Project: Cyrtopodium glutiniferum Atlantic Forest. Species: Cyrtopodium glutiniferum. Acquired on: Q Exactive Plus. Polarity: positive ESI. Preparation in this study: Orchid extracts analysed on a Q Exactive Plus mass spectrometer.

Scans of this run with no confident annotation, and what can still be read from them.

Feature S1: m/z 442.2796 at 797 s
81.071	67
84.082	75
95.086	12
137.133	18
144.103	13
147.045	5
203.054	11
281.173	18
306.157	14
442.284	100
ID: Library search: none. Tentative formulas, best first: C23H40NO7+ (score 0.20, explains 68%). Small ions: 144.103 C7H14NO2+, 137.133 C10H17+, 95.086 C7H11+, 84.082 C5H10N+, 81.071 C6H9+.

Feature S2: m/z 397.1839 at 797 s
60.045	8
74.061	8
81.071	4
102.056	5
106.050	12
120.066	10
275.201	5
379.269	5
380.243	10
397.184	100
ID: Best ion formula, uncertain: C18H30NaO8+. The call may need more than this one scan.

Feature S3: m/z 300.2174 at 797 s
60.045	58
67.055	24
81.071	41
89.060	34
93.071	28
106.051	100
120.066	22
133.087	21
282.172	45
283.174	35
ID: Likely the lipid FA 13:1 amide of serine (C16H29NO4, [M+H]+).
Fragment ions: 120.066 C4H10NO3+ | 106.051 C3H8NO3+ | 93.071 C7H9+ | 81.071 C6H9+ | 67.055 C5H7+ | 60.045 C2H6NO+

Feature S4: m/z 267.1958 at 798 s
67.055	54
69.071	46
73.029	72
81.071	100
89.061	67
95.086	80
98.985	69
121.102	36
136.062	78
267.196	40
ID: Likely formula C16H26O3 ([M+H]+, ion C16H27O3+).
Fragment ions: 267.196 C16H27O3+ precursor | 121.102 C9H13+ | 95.086 C7H11+ | 81.071 C6H9+ | 73.029 C3H5O2+ | 69.071 C5H9+ | 67.055 C5H7+

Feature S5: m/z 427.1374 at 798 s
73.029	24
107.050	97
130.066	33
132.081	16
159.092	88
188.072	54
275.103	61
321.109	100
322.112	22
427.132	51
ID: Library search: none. No formula scored well. Small ions: 159.092 C10H11N2+, 130.066 C9H8N+, 107.050 C7H7O+, 73.029 C3H5O2+.

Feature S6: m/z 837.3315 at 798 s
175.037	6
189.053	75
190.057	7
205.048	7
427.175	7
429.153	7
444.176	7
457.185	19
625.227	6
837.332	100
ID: Likely formula C42H54O16 ([M+Na]+, ion C42H54NaO16+).
Fragment ions: 837.332 C42H54NaO16+ precursor | 457.185 C23H30NaO8+ | 429.153 C21H26NaO8+ | 427.175 C22H28NaO7+ | 205.048 C9H10NaO4+ | 189.053 C9H10NaO3+ | 175.037 C8H8NaO3+

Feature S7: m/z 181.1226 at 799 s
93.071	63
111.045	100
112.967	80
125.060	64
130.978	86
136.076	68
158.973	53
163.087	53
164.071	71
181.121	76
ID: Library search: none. No formula scored well. Mass differences fit C4H8 to 125.060. Small ions: 136.076 C8H10NO+, 125.060 C7H9O2+, 111.045 C6H7O2+, 93.071 C7H9+.

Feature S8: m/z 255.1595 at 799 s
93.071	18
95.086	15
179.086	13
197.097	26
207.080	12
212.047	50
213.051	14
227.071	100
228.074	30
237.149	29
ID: Likely formula C14H22O4 ([M+H]+, ion C14H23O4+).

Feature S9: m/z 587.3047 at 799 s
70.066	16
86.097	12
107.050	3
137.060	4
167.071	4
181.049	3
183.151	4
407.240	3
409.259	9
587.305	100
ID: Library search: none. No formula scored well. Small ions: 107.050 C7H7O+, 86.097 C5H12N+, 70.066 C4H8N+.

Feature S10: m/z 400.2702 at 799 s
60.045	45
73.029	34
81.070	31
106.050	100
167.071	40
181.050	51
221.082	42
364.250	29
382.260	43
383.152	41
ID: Likely formula C21H37NO6 ([M+H]+, ion C21H38NO6+).
Fragment ions: 382.260 C21H36NO5+ loss of H2O | 364.250 C21H34NO4+ loss of 2 H2O | 181.050 C9H9O4+ | 167.071 C9H11O3+ | 106.050 C3H8NO3+ | 81.070 C6H9+ | 73.029 C3H5O2+ | 60.045 C2H6NO+

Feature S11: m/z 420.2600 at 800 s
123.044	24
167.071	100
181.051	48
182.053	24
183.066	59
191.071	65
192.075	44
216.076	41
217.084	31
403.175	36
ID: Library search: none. No formula scored well.

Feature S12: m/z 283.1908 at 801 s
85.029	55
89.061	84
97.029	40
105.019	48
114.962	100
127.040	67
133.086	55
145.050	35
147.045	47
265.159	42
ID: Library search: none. No formula scored well. Small ions: 145.050 C6H9O4+, 133.086 C6H13O3+, 127.040 C6H7O3+, 105.019 C3H5O4+, 97.029 C5H5O2+, 89.061 C4H9O2+, 85.029 C4H5O2+.

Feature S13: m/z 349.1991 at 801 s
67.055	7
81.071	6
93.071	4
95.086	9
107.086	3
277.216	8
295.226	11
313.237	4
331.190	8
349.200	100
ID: Likely formula C18H30O5 ([M+Na]+, ion C18H30NaO5+).
Fragment ions: 349.200 C18H30NaO5+ precursor | 331.190 C18H28NaO4+ loss of H2O | 277.216 C16H30NaO2+ loss of C2O3 | 107.086 C8H11+ | 95.086 C7H11+ | 93.071 C7H9+ | 81.071 C6H9+ | 67.055 C5H7+

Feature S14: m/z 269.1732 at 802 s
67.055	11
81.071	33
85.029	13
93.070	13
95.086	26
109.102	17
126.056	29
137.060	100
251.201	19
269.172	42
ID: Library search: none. No formula scored well. Small ions: 67.055 C5H7+.

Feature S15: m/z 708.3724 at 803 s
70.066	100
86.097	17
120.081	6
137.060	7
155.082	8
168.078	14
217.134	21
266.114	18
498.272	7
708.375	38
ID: Best ion formula, uncertain: C36H50N7O8+.
Fragment ions: 708.375 C36H50N7O8+ precursor | 498.272 C26H36N5O5+ | 266.114 C12H16N3O4+ | 217.134 C13H17N2O+ | 168.078 C7H10N3O2+ | 155.082 C7H11N2O2+ | 137.060 C8H9O2+ | 120.081 C8H10N+ | 86.097 C5H12N+ | 70.066 C4H8N+

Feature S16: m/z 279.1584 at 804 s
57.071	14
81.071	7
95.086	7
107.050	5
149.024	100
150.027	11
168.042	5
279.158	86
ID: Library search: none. Tentative formulas, best first: C10H24N4O3P+ (score 0.12, explains 70%). Small ions: 149.024 C8H5O3+, 95.086 C7H11+, 81.071 C6H9+.

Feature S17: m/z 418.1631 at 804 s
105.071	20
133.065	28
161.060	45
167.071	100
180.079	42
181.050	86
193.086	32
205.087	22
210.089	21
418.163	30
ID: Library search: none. No formula scored well. Small ions: 105.071 C8H9+.

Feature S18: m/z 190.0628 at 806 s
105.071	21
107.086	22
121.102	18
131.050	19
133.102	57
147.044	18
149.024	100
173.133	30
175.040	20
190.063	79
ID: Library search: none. No formula scored well. Small ions: 107.086 C8H11+.

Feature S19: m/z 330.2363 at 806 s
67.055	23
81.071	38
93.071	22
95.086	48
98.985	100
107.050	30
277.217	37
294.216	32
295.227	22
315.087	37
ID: Composition C18H33O5+; not identified further. The selected precursor is its M+1 isotope peak.

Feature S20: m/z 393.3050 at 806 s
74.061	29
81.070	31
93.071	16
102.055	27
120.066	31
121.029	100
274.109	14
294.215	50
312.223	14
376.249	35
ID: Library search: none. No formula scored well. Small ions: 120.066 C4H10NO3+, 102.055 C4H8NO2+, 93.071 C7H9+, 81.070 C6H9+, 74.061 C3H8NO+.

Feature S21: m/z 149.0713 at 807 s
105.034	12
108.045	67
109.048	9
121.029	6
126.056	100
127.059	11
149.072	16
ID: Best ion formula, uncertain: C8H9N2O+.

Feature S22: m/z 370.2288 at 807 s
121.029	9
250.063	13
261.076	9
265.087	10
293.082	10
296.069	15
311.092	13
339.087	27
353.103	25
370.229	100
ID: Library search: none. No formula scored well.

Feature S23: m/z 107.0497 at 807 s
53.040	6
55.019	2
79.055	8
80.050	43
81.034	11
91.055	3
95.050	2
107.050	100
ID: Composition C7H7O+; not identified further.

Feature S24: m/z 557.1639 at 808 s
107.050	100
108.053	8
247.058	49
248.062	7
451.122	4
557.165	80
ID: Tentatively CC(=O)OCC1OC(Oc2ccc(COC(=O)C(O)(CC(=O)O)Cc3ccccc3)cc2)C(O)C(O)C1O or a related isomer (C26H30O12, [M+Na]+).
Fragment ions: 557.165 C26H30NaO12+ precursor | 451.122 C19H24NaO11+ | 247.058 C11H12NaO5+ | 107.050 C7H7O+
Possible structures for C26H30O12 [M+Na]+ (probability): CC(=O)OCC1OC(Oc2ccc(COC(=O)C(O)(CC(=O)O)Cc3ccccc3)cc2)C(O)C(O)C1O (52%) | other (48%)

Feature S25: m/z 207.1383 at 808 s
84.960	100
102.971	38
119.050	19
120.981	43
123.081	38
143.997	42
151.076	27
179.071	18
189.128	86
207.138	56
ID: Composition C13H19O2+; not identified further.

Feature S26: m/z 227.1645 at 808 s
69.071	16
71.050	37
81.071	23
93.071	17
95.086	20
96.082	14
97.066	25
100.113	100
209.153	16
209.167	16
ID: Likely formula C13H22O3 ([M+H]+, ion C13H23O3+).
Fragment ions: 97.066 C6H9O+ | 95.086 C7H11+ | 93.071 C7H9+ | 81.071 C6H9+ | 71.050 C4H7O+ | 69.071 C5H9+

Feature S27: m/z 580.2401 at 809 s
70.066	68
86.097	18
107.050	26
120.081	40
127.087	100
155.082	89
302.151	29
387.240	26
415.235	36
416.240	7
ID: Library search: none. No formula scored well. Small ions: 155.082 C7H11N2O2+, 127.087 C6H11N2O+, 120.081 C8H10N+, 107.050 C7H7O+, 86.097 C5H12N+.

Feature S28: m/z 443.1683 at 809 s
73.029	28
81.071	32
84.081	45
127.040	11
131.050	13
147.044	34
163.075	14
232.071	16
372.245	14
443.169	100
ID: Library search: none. No formula scored well. Small ions: 131.050 C9H7O+, 127.040 C6H7O3+, 84.081 C5H10N+, 81.071 C6H9+, 73.029 C3H5O2+.

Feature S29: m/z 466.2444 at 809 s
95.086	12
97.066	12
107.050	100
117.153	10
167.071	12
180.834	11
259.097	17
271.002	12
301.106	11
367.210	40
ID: Best ion formula, uncertain: C24H36NO8+.
Fragment ions: 259.097 C15H15O4+ | 167.071 C9H11O3+ | 107.050 C7H7O+ | 97.066 C6H9O+ | 95.086 C7H11+

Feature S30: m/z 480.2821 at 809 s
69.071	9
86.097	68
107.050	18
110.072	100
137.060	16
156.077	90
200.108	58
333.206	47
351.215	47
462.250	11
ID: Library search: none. No formula scored well. Small ions: 156.077 C6H10N3O2+, 110.072 C5H8N3+, 107.050 C7H7O+, 86.097 C5H12N+.
